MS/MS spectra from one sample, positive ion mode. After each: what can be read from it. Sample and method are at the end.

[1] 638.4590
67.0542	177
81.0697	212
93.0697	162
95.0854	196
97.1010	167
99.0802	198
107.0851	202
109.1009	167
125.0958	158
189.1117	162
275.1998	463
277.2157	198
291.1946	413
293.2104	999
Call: Ion formula probably C36H64NO8+. This ion alone may not settle the call. tR 7.3 min.
Peaks:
- 293.2104 C18H29O3+
- 291.1946 C18H27O3+
- 277.2157 C18H29O2+
- 275.1998 C18H27O2+
- 189.1117 C9H17O4+
- 125.0958 C8H13O+
- 109.1009 C8H13+
- 107.0851 C8H11+
- 99.0802 C6H11O+
- 97.1010 C7H13+
- 95.0854 C7H11+
- 93.0697 C7H9+
- 81.0697 C6H9+
- 67.0542 C5H7+

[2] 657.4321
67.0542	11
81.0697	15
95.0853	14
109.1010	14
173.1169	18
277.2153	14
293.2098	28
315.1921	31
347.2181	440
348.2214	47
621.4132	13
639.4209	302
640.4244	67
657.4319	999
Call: Likely formula C37H62O8 ([M+Na]+, ion C37H62NaO8+). tR 7.3 min.
Peaks:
- 657.4319 C37H62NaO8+ precursor
- 639.4209 C37H60NaO7+ (H2O lost)
- 347.2181 C19H32NaO4+
- 315.1921 C18H28NaO3+
- 293.2098 C18H29O3+
- 173.1169 C9H17O3+

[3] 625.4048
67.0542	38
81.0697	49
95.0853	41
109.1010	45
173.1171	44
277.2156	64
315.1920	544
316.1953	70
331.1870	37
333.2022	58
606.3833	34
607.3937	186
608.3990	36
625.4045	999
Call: Likely formula C36H58O7 ([M+Na]+, ion C36H58NaO7+). tR 7.3 min.
Peaks:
- 625.4045 C36H58NaO7+ precursor
- 607.3937 C36H56NaO6+ (H2O lost)
- 333.2022 C18H30NaO4+
- 331.1870 C18H28NaO4+
- 315.1920 C18H28NaO3+
- 277.2156 C18H29O2+
- 173.1171 C9H17O3+
- 109.1010 C8H13+
- 95.0853 C7H11+
- 81.0697 C6H9+
- 67.0542 C5H7+

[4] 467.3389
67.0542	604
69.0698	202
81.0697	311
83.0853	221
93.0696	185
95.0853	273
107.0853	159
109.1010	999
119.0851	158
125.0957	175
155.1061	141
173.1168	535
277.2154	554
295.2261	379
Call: Fragments with one fitting formula: 173.1168 C9H17O3+, 155.1061 C9H15O2+, 125.0957 C8H13O+, 119.0851 C9H11+, 109.1010 C8H13+, 107.0853 C8H11+, 95.0853 C7H11+, 93.0696 C7H9+, 83.0853 C6H11+, 81.0697 C6H9+, 69.0698 C5H9+, 67.0542 C5H7+. tR 7.3 min.

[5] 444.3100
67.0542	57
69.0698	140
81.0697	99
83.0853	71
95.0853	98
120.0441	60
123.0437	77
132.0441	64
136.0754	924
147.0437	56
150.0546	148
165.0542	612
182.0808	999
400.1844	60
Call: A weak lead: FA 18:2 amide of tyrosine, C27H41NO4, [M+H]+. tR 7.3 min.
Peaks:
- 182.0808 C9H12NO3+
- 165.0542 C9H9O3+
- 150.0546 C8H8NO2+
- 147.0437 C9H7O2+
- 136.0754 C8H10NO+
- 132.0441 C8H6NO+
- 123.0437 C7H7O2+
- 120.0441 C7H6NO+
- 95.0853 C7H11+
- 83.0853 C6H11+
- 81.0697 C6H9+
- 69.0698 C5H9+
- 67.0542 C5H7+

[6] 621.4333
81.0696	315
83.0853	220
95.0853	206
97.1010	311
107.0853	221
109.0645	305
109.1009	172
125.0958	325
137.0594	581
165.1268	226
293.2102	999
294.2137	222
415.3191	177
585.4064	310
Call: Ion formula probably C36H61O8+. This ion alone may not settle the call. tR 7.3 min.
Peaks:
- 415.3191 C27H43O3+
- 293.2102 C18H29O3+
- 165.1268 C11H17O+
- 137.0594 C8H9O2+
- 125.0958 C8H13O+
- 109.1009 C8H13+
- 109.0645 C7H9O+
- 107.0853 C8H11+
- 97.1010 C7H13+
- 95.0853 C7H11+
- 83.0853 C6H11+
- 81.0696 C6H9+

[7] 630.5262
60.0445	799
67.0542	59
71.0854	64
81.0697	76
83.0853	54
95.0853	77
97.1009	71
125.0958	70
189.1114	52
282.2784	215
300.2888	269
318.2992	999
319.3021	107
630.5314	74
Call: A weak lead: Cer 36:1;O6, C36H71NO7, [M+H]+. tR 7.3 min.
Peaks:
- 630.5314 C36H72NO7+ precursor
- 318.2992 C18H40NO3+
- 300.2888 C18H38NO2+
- 282.2784 C18H36NO+
- 189.1114 C9H17O4+
- 125.0958 C8H13O+
- 97.1009 C7H13+
- 95.0853 C7H11+
- 83.0853 C6H11+
- 81.0697 C6H9+
- 71.0854 C5H11+
- 67.0542 C5H7+
- 60.0445 C2H6NO+

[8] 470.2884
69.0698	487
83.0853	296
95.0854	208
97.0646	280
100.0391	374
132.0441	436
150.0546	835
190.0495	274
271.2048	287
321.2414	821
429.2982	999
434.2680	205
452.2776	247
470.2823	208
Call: The ion is C28H40NO5+. This scan alone may not settle the call. tR 7.4 min.
Peaks:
- 452.2776 C28H38NO4+ (H2O lost)
- 434.2680 C28H36NO3+ (2 H2O lost)
- 321.2414 C20H33O3+
- 271.2048 C19H27O+
- 190.0495 C10H8NO3+
- 150.0546 C8H8NO2+
- 132.0441 C8H6NO+
- 100.0391 C4H6NO2+
- 97.0646 C6H9O+
- 95.0854 C7H11+
- 83.0853 C6H11+
- 69.0698 C5H9+

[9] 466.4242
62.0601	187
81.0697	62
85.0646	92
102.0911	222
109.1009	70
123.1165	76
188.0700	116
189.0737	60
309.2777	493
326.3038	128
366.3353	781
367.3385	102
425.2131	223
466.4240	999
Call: Likely formula C29H55NO3 ([M+H]+, ion C29H56NO3+). tR 7.5 min.
Peaks:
- 466.4240 C29H56NO3+ precursor
- 366.3353 C23H44NO2+
- 326.3038 C20H40NO2+
- 309.2777 C20H37O2+
- 123.1165 C9H15+
- 109.1009 C8H13+
- 102.0911 C5H12NO+
- 85.0646 C5H9O+
- 81.0697 C6H9+
- 62.0601 C2H8NO+
Candidates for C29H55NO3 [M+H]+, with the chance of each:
- 0.12 CCCCCCCCC=CCCCCCCCC(=O)OCCN1C(C)(C)CC(O)CC1(C)C (in silico)
- 0.88 not listed

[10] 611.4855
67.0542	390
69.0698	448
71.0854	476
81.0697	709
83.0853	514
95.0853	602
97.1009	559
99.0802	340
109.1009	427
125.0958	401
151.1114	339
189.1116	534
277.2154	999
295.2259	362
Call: Ion formula probably C36H67O7+. tR 7.5 min.
Peaks:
- 295.2259 C18H31O3+
- 277.2154 C18H29O2+
- 189.1116 C9H17O4+
- 151.1114 C10H15O+
- 125.0958 C8H13O+
- 109.1009 C8H13+
- 99.0802 C6H11O+
- 97.1009 C7H13+
- 95.0853 C7H11+
- 83.0853 C6H11+
- 81.0697 C6H9+
- 71.0854 C5H11+
- 69.0698 C5H9+
- 67.0542 C5H7+
Candidates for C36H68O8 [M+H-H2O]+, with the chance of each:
- 0.07 CCCCCC=CCC(O)C(O)CCCCCCCC(=O)OC(CCCCCCCC(=O)O)C(O)CCCCCCCCO (in silico)
- 0.06 CCCCCC=CCC(O)C(O)CCCCCCCC(=O)OC(CCCCCCCC(=O)O)C(O)CC(O)CCCCCC (in silico)
- 0.87 not listed

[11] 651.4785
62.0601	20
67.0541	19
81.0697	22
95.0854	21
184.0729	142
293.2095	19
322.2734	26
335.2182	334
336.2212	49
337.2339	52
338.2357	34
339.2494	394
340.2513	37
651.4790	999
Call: Fragments with one fitting formula: 95.0854 C7H11+, 81.0697 C6H9+, 62.0601 C2H8NO+. tR 7.5 min.

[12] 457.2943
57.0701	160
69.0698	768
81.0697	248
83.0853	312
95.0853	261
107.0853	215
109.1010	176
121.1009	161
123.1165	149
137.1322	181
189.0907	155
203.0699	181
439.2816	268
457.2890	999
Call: Fragments with one fitting formula: 137.1322 C10H17+, 123.1165 C9H15+, 109.1010 C8H13+, 107.0853 C8H11+, 95.0853 C7H11+, 83.0853 C6H11+, 81.0697 C6H9+, 69.0698 C5H9+, 57.0701 C4H9+. tR 7.5 min.

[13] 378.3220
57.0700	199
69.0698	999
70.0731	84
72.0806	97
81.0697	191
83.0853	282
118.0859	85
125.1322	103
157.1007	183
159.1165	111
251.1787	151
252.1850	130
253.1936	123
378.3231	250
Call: Likely formula C28H44O2 ([M+H-2H2O]+, ion C28H41+). Class: Steroids and steroid derivatives. What was isolated is the M+1 isotope of that ion. tR 7.5 min.

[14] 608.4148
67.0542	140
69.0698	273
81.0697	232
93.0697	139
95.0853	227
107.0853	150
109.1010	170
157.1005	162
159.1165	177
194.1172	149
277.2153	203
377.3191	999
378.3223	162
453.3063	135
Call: Likely formula C34H54O8 ([M+NH4]+, ion C34H58NO8+). tR 7.5 min.
Peaks:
- 453.3063 C25H43NO6+•
- 277.2153 C18H29O2+
- 194.1172 C11H16NO2+
- 159.1165 C12H15+
- 157.1005 C12H13+
- 109.1010 C8H13+
- 107.0853 C8H11+
- 95.0853 C7H11+
- 93.0697 C7H9+
- 81.0697 C6H9+
- 69.0698 C5H9+
- 67.0542 C5H7+
Candidates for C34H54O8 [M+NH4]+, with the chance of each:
- 0.19 Ergosterol peroxide glucoside, CC(C)C(C)C=CC(C)C1CCC2C1(C)CCC1C23C=CC2(CC(OC4OC(CO)C(O)C(O)C4O)CCC12C)OO3
- 0.81 not listed

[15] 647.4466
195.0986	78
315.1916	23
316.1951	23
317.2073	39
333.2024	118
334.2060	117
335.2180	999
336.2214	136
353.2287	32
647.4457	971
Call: Ion formula probably C36H64NaO8+. tR 7.6 min.
Peaks:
- 647.4457 C36H64NaO8+ precursor
- 335.2180 C18H32NaO4+
- 333.2024 C18H30NaO4+
- 195.0986 C9H16NaO3+

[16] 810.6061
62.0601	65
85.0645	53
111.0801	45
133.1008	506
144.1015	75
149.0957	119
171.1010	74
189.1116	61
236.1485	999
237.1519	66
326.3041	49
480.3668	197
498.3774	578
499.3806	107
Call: Fragments with one fitting formula: 171.1010 C9H15O3+, 149.0957 C10H13O+, 144.1015 C7H14NO2+, 85.0645 C5H9O+, 62.0601 C2H8NO+. tR 7.6 min.

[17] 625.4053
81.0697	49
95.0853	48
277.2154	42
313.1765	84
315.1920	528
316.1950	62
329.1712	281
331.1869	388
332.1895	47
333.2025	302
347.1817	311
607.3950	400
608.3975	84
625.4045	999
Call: Likely formula C36H58O7 ([M+Na]+, ion C36H58NaO7+). tR 7.6 min.
Peaks:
- 625.4045 C36H58NaO7+ precursor
- 607.3950 C36H56NaO6+ (H2O lost)
- 347.1817 C18H28NaO5+
- 333.2025 C18H30NaO4+
- 331.1869 C18H28NaO4+
- 329.1712 C18H26NaO4+
- 315.1920 C18H28NaO3+
- 313.1765 C18H26NaO3+
- 277.2154 C18H29O2+
- 95.0853 C7H11+
- 81.0697 C6H9+

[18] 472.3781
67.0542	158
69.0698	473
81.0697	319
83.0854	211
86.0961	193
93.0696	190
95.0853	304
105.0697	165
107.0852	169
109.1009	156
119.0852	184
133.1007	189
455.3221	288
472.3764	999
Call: The ion is C30H50NO3+. This scan alone may not settle the call. tR 7.7 min.
Peaks:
- 472.3764 C30H50NO3+ precursor
- 119.0852 C9H11+
- 109.1009 C8H13+
- 107.0852 C8H11+
- 105.0697 C8H9+
- 95.0853 C7H11+
- 93.0696 C7H9+
- 83.0854 C6H11+
- 81.0697 C6H9+
- 69.0698 C5H9+
- 67.0542 C5H7+

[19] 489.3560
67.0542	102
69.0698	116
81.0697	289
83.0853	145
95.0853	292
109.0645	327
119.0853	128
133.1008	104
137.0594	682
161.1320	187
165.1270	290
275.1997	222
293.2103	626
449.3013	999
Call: The ion is C30H49O5+. tR 7.7 min.
Peaks:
- 293.2103 C18H29O3+
- 275.1997 C18H27O2+
- 165.1270 C11H17O+
- 161.1320 C12H17+
- 137.0594 C8H9O2+
- 119.0853 C9H11+
- 109.0645 C7H9O+
- 95.0853 C7H11+
- 83.0853 C6H11+
- 81.0697 C6H9+
- 69.0698 C5H9+
- 67.0542 C5H7+

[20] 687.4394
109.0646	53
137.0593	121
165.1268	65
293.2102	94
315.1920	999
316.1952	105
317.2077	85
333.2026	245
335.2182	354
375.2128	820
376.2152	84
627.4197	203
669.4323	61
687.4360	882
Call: Mass differences fit C2H4O2 to 627.4197. Fragments with one fitting formula: 165.1268 C11H17O+, 137.0593 C8H9O2+, 109.0646 C7H9O+. tR 7.7 min.

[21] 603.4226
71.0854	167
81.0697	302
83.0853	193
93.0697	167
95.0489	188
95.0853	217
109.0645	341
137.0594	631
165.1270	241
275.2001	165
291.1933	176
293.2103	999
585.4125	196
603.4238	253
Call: Ion formula probably C36H59O7+. tR 7.7 min.
Peaks:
- 603.4238 C36H59O7+ precursor
- 585.4125 C36H57O6+ (H2O lost)
- 293.2103 C18H29O3+
- 275.2001 C18H27O2+
- 165.1270 C11H17O+
- 137.0594 C8H9O2+
- 109.0645 C7H9O+
- 95.0853 C7H11+
- 95.0489 C6H7O+
- 93.0697 C7H9+
- 83.0853 C6H11+
- 81.0697 C6H9+
- 71.0854 C5H11+

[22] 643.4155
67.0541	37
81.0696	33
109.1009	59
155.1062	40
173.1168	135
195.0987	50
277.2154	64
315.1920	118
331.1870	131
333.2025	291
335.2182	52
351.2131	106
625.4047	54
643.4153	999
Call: Ion formula probably C36H60NaO8+. This scan alone may not settle the call. tR 7.7 min.
Peaks:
- 643.4153 C36H60NaO8+ precursor
- 625.4047 C36H58NaO7+ (H2O lost)
- 351.2131 C18H32NaO5+
- 335.2182 C18H32NaO4+
- 333.2025 C18H30NaO4+
- 331.1870 C18H28NaO4+
- 315.1920 C18H28NaO3+
- 277.2154 C18H29O2+
- 195.0987 C9H16NaO3+
- 173.1168 C9H17O3+
- 155.1062 C9H15O2+
- 109.1009 C8H13+
- 81.0696 C6H9+
- 67.0541 C5H7+

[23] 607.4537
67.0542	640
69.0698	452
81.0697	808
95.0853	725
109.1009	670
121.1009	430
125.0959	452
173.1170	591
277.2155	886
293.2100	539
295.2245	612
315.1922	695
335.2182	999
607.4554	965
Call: Ion formula probably C36H63O7+. This ion alone may not settle the call. tR 7.7 min.
Peaks:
- 607.4554 C36H63O7+ precursor
- 293.2100 C18H29O3+
- 277.2155 C18H29O2+
- 173.1170 C9H17O3+
- 125.0959 C8H13O+
- 109.1009 C8H13+
- 95.0853 C7H11+
- 81.0697 C6H9+
- 69.0698 C5H9+
- 67.0542 C5H7+

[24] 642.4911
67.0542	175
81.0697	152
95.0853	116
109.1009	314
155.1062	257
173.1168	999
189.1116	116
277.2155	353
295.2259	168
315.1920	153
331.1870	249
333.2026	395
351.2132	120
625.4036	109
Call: Ion formula probably C36H68NO8+. This ion alone may not settle the call. tR 7.7 min.
Peaks:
- 295.2259 C18H31O3+
- 277.2155 C18H29O2+
- 189.1116 C9H17O4+
- 173.1168 C9H17O3+
- 155.1062 C9H15O2+
- 109.1009 C8H13+
- 95.0853 C7H11+
- 81.0697 C6H9+
- 67.0542 C5H7+

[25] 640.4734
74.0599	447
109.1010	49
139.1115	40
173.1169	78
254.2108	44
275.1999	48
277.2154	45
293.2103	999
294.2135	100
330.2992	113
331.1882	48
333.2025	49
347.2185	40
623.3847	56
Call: Fragments with one fitting formula: 173.1169 C9H17O3+, 74.0599 C3H8NO+. Tentative formulas, best first: C34H67NNaO8+, score 0.10. tR 7.8 min.

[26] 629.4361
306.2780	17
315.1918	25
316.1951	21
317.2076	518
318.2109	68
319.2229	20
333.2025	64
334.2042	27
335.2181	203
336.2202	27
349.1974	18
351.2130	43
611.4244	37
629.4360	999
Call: Ion formula probably C36H62NaO7+. tR 7.8 min.
Peaks:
- 629.4360 C36H62NaO7+ precursor
- 351.2130 C18H32NaO5+
- 335.2181 C18H32NaO4+
- 333.2025 C18H30NaO4+
- 317.2076 C18H30NaO3+
- 315.1918 C18H28NaO3+

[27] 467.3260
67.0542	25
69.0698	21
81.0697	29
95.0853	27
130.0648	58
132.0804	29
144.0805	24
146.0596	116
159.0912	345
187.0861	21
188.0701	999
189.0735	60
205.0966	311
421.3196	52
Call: A weak lead: FA 18:2 amide of tryptophan, C29H42N2O3, [M+H]+. tR 7.8 min.
Peaks:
- 421.3196 C28H41N2O+ (CH2O2 lost)
- 205.0966 C11H13N2O2+
- 188.0701 C11H10NO2+
- 159.0912 C10H11N2+
- 146.0596 C9H8NO+
- 130.0648 C9H8N+

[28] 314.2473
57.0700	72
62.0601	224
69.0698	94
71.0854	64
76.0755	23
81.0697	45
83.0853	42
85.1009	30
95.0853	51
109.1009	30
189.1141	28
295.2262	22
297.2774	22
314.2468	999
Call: Tentative formulas, best first: C21H32NO+, score 0.82. Under C21H32NO+: peaks explained: 109.1009 C8H13+, 95.0853 C7H11+, 85.1009 C6H13+, 83.0853 C6H11+, 81.0697 C6H9+, 76.0755 C3H10NO+, 71.0854 C5H11+, 69.0698 C5H9+, 62.0601 C2H8NO+, 57.0700 C4H9+. tR 7.9 min.

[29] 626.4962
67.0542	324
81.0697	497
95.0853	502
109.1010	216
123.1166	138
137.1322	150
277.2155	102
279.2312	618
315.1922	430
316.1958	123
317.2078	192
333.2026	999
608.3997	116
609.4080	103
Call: Likely formula C36H64O7 ([M+NH4]+, ion C36H68NO7+). This scan alone may not settle the call. tR 7.9 min.
Peaks:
- 279.2312 C18H31O2+
- 277.2155 C18H29O2+
- 137.1322 C10H17+
- 123.1166 C9H15+
- 109.1010 C8H13+
- 95.0853 C7H11+
- 81.0697 C6H9+
- 67.0542 C5H7+

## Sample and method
Source: Alternaria
Acquired on: Q Exactive
Study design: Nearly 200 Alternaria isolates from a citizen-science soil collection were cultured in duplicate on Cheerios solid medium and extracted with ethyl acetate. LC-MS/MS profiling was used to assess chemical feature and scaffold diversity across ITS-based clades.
Time: 3 weeks
Method: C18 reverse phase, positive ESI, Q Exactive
Material: fungal culture extract
Extract: ethyl acetate
Dataset: Chemical and Genetic Fungal Diversity
Tags: LCMS, ALTERNARIA
